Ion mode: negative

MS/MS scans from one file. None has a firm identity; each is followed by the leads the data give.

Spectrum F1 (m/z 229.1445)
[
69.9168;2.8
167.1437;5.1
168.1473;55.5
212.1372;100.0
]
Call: Best ion formula, uncertain: C12H21O4-. Much of the strong signal is not assigned to this ion.

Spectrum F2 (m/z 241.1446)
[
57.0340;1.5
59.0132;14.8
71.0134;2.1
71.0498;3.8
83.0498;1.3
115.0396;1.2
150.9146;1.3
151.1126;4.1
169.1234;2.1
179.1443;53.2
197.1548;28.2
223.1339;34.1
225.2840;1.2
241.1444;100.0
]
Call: A weak lead: FA 13:2;O2, C13H22O4, [M-H]-. Estimated probability 0.58.

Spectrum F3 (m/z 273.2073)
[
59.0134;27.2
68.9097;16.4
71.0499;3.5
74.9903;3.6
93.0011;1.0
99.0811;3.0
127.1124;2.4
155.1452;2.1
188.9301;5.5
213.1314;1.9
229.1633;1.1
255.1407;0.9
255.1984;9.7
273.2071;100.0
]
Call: Ion C15H29O4-, likely [M-H]- of C15H30O4; structure open.
